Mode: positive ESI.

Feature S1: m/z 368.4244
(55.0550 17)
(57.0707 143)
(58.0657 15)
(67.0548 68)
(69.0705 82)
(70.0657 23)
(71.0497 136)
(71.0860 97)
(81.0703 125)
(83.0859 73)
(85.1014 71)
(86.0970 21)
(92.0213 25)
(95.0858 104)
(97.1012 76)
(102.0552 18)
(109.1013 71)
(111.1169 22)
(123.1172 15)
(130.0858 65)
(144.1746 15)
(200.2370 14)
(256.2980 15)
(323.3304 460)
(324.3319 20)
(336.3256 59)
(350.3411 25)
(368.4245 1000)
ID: Ion formula probably C25H54N+. This spectrum alone may not be enough to confirm it. Eluted at 6.2 min.

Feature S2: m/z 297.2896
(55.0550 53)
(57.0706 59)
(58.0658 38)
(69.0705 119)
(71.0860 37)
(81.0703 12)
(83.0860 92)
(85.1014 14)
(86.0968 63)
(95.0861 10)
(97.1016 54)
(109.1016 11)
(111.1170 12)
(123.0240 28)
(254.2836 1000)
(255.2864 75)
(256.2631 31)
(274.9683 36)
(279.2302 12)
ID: Ion formula probably C18H37N2O+. Eluted at 6.3 min.

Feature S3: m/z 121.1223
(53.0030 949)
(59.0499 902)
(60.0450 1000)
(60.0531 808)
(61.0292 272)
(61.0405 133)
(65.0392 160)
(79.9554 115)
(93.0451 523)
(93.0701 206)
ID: Not annotated. Eluted at 6.2 min.

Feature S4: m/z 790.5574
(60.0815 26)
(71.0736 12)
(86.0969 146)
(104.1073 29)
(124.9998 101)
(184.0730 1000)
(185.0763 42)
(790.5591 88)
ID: A weak lead: PC 34:2;O2, C42H80NO10P, [M+H]+. (p = 0.63). Eluted at 6.3 min.

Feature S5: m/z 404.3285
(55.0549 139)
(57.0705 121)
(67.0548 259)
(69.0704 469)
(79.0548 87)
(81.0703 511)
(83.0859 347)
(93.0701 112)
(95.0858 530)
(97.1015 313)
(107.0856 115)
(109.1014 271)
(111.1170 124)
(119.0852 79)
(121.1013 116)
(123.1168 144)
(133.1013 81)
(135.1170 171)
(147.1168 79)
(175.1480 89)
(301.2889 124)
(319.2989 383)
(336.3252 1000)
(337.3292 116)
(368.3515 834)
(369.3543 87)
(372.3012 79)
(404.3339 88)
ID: Ion formula probably C23H47ClNO2+. (p = 0.52). Eluted at 6.2 min.

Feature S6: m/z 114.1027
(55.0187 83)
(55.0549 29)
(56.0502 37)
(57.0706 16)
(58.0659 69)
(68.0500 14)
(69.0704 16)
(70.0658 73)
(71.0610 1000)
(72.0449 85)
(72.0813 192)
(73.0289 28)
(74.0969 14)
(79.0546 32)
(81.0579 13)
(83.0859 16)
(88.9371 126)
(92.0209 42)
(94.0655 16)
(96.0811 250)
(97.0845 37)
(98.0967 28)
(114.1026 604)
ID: Likely formula C5H11N3 ([M+H]+, ion C5H12N3+). (p = 0.73). Eluted at 6.2 min.

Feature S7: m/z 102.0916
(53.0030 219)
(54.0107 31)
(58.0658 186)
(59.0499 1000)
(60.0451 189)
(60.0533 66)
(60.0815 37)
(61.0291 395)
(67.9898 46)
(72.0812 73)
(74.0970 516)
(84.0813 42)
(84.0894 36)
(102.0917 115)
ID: Ion formula probably C5H12NO+. Possibly formed in the source. (p = 0.90). Eluted at 6.2 min.

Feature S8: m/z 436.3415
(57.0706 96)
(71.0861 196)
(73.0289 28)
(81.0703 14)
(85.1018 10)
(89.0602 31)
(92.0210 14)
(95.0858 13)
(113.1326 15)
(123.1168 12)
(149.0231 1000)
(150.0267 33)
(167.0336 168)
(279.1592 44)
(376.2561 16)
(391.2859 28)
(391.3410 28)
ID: Likely formula C26H42O4 ([M+NH4]+, ion C26H46NO4+). (p = 0.92). Eluted at 6.3 min.
Candidates for C26H42O4 [M+NH4]+, with the chance of each: Dinonyl phthalate, CCCCCCCCCOC(=O)c1ccccc1C(=O)OCCCCCCCCC 0.11 | Octyl decyl phthalate, CCCCCCCCCCOC(=O)c1ccccc1C(=O)OCCCCCCCC 0.05 | 1-O-heptyl 2-O-undecyl benzene-1,2-dicarboxylate, CCCCCCCCCCCOC(=O)c1ccccc1C(=O)OCCCCCCC 0.04 | bis(2-ethylheptyl) benzene-1,2-dicarboxylate, CCCCCC(CC)COC(=O)c1ccccc1C(=O)OCC(CC)CCCCC 0.03 | none of these 0.77

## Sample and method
Organism: Homo sapiens
Mass spectrometer: Q-Exactive MS
Study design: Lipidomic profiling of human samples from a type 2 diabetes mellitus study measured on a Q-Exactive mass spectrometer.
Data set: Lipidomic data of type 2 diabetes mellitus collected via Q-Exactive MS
